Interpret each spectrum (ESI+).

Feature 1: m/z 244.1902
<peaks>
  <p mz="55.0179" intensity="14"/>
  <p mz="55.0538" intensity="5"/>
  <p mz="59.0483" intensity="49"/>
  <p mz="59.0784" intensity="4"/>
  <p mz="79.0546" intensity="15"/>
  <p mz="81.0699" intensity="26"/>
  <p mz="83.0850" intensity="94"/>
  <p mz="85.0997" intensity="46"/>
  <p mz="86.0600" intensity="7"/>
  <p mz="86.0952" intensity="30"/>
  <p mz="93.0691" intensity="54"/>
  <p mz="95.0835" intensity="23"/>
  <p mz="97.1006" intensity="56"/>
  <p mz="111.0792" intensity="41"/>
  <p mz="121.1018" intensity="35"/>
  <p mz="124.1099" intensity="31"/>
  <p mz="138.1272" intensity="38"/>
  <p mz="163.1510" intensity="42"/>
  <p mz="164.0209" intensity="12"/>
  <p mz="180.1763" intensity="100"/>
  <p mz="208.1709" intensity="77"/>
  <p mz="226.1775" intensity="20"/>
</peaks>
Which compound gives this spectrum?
Likely formula C13H25NO3 ([M+H]+, ion C13H26NO3+). RT 7.0 min.

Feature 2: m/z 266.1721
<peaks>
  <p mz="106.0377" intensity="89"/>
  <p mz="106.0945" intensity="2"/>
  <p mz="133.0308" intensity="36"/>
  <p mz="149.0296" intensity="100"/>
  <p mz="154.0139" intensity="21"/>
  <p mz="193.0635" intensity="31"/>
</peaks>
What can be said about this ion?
Ion formula C13H25NNaO3+; adduct and structure open. Another ion of the same compound would help confirm this. Much of the strong signal is not assigned to this ion. RT 7.0 min.

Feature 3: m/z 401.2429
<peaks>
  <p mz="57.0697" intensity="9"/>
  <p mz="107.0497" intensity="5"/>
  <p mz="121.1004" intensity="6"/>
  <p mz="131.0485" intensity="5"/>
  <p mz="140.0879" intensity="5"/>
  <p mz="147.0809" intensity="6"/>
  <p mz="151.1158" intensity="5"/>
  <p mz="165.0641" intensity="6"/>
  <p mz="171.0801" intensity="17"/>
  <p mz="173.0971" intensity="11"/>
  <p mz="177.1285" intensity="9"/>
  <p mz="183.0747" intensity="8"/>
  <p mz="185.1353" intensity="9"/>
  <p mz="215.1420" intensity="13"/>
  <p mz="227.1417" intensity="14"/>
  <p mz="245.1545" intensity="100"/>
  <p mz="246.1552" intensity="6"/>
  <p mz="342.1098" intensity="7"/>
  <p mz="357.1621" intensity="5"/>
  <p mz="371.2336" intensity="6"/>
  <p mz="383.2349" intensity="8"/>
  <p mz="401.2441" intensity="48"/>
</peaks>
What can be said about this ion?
Tentative composition C23H33N2O4+. RT 7.1 min.

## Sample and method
Sample origin: Aspergillus section Flavi
Instrument: Agilent Quadrupole Time-of-Flight LC/MS
Preparation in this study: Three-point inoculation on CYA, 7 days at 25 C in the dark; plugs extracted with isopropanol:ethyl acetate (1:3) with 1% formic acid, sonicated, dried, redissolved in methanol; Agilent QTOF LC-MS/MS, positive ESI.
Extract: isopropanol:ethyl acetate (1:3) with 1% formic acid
Medium: Czapek yeast agar (CYA)
Material: agar culture plugs
Time: 7 days
Dataset: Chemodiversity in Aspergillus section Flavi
